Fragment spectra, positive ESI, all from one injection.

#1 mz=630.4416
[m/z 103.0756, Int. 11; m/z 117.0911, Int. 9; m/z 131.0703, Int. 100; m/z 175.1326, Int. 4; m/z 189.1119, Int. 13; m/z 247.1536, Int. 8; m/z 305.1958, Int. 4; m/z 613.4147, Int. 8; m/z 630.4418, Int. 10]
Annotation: Not annotated. Observed at 341 s.

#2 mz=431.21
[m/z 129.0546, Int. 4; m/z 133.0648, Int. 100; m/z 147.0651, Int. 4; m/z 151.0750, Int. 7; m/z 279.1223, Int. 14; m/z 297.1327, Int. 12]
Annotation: Unknown. Observed at 350 s.

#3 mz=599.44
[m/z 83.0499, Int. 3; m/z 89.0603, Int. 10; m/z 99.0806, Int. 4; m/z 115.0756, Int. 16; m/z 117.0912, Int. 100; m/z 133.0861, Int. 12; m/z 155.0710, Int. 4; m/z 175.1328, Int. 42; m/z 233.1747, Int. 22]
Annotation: Small ions: 89.0603 C4H9O2+. Observed at 341 s.

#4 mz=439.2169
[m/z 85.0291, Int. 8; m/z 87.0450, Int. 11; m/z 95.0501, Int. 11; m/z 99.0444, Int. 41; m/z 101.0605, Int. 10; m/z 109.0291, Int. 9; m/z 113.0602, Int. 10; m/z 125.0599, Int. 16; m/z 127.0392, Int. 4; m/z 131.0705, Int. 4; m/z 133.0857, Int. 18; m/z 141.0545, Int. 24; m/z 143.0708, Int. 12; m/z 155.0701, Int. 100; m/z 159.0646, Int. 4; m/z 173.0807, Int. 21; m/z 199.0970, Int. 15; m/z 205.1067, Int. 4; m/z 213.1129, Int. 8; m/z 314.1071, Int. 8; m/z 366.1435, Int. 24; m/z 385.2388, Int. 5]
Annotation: Small ions: 109.0291 C6H5O2+, 101.0605 C5H9O2+, 95.0501 C6H7O+, 87.0450 C4H7O2+, 85.0291 C4H5O2+. Observed at 348 s.

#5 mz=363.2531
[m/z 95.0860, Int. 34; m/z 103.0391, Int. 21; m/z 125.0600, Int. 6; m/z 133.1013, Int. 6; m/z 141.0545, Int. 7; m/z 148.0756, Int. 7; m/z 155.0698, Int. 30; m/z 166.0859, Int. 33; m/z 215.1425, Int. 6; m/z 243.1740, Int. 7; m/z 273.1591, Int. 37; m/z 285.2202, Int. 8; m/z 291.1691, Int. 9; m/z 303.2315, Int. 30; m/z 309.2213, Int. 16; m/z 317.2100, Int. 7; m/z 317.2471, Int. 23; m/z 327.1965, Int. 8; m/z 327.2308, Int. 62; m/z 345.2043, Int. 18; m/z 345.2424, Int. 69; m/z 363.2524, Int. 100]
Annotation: Small ions: 133.1013 C10H13+, 103.0391 C4H7O3+, 95.0860 C7H11+. Observed at 347 s.

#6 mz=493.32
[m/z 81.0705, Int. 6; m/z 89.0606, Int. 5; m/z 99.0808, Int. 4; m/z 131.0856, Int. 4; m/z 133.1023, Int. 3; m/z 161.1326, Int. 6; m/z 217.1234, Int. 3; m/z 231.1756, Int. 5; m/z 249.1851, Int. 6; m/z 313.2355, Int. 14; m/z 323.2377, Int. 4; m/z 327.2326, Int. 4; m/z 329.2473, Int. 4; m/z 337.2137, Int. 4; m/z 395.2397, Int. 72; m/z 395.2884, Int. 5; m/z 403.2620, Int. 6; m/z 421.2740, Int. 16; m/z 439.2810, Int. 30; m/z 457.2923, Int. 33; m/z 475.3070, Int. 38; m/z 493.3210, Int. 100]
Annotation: Small ions: 161.1326 C12H17+, 131.0856 C10H11+, 89.0606 C4H9O2+, 81.0705 C6H9+. Observed at 352 s.

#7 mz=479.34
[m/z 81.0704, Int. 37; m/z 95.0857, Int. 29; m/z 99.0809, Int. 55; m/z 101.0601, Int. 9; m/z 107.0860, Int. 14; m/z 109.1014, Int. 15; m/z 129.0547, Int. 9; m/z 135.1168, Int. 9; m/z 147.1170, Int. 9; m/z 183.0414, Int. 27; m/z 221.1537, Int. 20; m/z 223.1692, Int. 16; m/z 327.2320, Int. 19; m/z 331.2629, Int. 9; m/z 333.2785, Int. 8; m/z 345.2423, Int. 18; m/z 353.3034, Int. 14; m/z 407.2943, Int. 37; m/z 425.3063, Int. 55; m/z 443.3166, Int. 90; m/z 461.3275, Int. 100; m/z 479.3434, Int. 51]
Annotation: Small ions: 147.1170 C11H15+, 135.1168 C10H15+, 109.1014 C8H13+, 107.0860 C8H11+, 95.0857 C7H11+, 81.0704 C6H9+. Observed at 352 s.

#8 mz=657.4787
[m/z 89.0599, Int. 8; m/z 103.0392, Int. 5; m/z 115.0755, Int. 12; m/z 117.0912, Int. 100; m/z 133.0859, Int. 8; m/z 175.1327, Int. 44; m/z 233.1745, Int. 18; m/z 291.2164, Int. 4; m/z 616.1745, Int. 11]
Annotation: Small ions: 103.0392 C4H7O3+, 89.0599 C4H9O2+. Observed at 356 s.

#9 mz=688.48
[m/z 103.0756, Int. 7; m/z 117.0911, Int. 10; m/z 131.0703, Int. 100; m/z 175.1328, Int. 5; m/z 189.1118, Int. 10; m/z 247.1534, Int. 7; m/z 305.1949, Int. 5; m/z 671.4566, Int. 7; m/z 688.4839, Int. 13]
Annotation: No confident match or formula. Observed at 352 s.

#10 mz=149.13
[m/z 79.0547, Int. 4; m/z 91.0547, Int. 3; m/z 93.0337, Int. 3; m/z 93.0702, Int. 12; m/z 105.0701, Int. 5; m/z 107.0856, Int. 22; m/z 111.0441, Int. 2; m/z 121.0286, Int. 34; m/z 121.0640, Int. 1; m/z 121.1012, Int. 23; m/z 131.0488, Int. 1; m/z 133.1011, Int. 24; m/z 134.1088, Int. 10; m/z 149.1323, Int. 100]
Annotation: No confident match or formula. Observed at 340 s.

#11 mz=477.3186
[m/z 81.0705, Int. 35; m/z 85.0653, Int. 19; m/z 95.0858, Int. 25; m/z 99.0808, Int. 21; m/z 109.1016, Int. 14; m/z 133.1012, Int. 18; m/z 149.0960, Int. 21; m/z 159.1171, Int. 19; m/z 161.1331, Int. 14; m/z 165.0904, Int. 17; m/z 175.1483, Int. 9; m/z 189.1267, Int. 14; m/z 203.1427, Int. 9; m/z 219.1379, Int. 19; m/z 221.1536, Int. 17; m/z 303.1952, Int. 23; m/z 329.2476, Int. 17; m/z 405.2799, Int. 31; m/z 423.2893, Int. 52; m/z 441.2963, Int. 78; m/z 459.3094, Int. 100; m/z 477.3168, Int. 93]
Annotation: Small ions: 161.1331 C12H17+, 159.1171 C12H15+, 133.1012 C10H13+, 109.1016 C8H13+, 95.0858 C7H11+, 81.0705 C6H9+. Observed at 345 s.

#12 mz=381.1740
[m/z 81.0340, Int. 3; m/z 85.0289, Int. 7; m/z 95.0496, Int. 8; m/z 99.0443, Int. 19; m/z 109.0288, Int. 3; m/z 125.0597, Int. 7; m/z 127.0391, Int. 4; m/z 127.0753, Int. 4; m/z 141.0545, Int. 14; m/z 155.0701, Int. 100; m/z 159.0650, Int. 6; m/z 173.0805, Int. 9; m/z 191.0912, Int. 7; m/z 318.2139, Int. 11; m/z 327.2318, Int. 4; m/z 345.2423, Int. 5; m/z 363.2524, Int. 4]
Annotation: Small ions: 85.0289 C4H5O2+. Observed at 352 s.

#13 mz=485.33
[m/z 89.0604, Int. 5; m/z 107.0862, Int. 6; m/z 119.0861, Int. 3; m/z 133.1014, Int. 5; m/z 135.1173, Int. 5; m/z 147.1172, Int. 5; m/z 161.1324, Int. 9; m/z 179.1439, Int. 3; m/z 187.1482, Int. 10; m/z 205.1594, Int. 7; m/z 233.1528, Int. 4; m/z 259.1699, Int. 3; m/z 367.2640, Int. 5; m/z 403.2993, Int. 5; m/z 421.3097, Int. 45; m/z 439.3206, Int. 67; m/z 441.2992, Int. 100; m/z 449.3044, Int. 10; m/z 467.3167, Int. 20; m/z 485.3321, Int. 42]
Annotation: Small ions: 161.1324 C12H17+, 135.1173 C10H15+, 133.1014 C10H13+, 107.0862 C8H11+, 89.0604 C4H9O2+. Observed at 341 s.

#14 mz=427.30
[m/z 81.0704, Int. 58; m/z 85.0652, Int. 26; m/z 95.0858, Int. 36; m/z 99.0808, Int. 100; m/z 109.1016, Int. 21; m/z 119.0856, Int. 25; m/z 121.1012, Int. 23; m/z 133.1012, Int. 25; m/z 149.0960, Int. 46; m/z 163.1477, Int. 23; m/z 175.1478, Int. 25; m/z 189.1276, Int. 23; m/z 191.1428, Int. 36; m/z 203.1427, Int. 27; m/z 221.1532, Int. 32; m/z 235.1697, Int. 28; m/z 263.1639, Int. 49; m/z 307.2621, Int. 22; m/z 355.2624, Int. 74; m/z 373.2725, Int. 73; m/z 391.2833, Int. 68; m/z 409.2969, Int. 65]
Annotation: Small ions: 163.1477 C12H19+, 133.1012 C10H13+, 121.1012 C9H13+, 119.0856 C9H11+, 109.1016 C8H13+, 95.0858 C7H11+, 81.0704 C6H9+. Observed at 346 s.

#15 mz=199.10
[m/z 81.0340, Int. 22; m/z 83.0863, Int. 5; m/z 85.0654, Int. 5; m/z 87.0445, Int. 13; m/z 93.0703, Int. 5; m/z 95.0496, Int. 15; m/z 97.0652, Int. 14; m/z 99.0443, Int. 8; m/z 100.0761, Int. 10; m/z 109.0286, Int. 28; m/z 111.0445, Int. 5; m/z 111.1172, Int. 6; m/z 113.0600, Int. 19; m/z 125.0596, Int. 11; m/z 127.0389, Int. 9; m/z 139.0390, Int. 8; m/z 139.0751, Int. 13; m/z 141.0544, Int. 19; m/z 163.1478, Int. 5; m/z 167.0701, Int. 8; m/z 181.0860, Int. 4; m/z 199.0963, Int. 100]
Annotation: Small ions: 111.1172 C8H15+, 93.0703 C7H9+, 83.0863 C6H11+. Observed at 351 s.

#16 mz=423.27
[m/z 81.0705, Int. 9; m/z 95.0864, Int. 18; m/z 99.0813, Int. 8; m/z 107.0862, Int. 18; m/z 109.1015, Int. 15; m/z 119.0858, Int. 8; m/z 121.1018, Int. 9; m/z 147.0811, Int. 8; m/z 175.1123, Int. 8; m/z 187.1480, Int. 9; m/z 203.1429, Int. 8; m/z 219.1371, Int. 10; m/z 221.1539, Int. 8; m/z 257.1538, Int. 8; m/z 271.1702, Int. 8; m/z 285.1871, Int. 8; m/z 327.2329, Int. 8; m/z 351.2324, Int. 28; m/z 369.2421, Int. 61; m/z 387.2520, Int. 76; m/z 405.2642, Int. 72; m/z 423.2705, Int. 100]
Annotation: Small ions: 121.1018 C9H13+, 119.0858 C9H11+, 109.1015 C8H13+, 107.0862 C8H11+, 99.0813 C6H11O+, 95.0864 C7H11+, 81.0705 C6H9+. Observed at 341 s.

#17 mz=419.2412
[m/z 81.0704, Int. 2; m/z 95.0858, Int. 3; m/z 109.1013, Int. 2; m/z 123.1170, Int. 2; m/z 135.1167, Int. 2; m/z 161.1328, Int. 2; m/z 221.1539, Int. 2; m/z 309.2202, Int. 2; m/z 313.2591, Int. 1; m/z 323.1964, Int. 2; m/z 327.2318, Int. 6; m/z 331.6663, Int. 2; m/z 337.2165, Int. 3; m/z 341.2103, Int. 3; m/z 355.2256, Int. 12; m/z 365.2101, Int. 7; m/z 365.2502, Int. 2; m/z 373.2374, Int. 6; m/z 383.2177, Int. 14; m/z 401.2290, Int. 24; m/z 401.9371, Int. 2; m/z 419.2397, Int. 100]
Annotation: Small ions: 161.1328 C12H17+, 135.1167 C10H15+, 123.1170 C9H15+, 109.1013 C8H13+, 95.0858 C7H11+, 81.0704 C6H9+. Observed at 342 s.

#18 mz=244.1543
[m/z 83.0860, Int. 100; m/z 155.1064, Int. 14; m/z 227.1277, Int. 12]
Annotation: Small ions: 83.0860 C6H11+. Observed at 353 s.

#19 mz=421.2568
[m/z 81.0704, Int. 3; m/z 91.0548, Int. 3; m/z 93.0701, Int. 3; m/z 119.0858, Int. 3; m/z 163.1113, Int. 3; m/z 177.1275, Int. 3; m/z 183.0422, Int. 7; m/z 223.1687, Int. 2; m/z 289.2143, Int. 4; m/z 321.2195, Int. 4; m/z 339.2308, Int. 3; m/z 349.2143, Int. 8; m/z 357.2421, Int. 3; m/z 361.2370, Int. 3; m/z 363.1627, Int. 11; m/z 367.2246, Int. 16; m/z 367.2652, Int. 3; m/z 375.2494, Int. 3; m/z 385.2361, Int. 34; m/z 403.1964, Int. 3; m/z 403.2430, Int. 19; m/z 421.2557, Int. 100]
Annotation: Small ions: 119.0858 C9H11+, 93.0701 C7H9+, 91.0548 C7H7+, 81.0704 C6H9+. Observed at 348 s.

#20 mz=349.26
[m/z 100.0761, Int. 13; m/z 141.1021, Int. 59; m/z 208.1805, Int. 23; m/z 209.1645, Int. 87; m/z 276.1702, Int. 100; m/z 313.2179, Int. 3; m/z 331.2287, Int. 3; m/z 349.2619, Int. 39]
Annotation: Not annotated. Observed at 345 s.

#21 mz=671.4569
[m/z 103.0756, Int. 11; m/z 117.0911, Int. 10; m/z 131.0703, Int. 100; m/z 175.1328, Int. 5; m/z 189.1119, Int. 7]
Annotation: No confident match or formula. Observed at 355 s.

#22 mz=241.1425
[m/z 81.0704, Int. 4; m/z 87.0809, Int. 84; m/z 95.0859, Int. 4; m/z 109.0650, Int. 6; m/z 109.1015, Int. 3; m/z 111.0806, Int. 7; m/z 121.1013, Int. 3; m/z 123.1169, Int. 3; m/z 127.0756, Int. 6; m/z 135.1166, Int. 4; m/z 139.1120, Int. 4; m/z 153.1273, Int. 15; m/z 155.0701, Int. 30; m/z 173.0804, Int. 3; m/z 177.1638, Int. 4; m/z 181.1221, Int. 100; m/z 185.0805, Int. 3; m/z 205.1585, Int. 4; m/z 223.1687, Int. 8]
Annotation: Not annotated. Observed at 341 s.

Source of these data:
Organism or sample type: Homo sapiens
MS platform: Q Exactive
Method: Q Exactive
Material: feces
Project: AMG SeedGrant
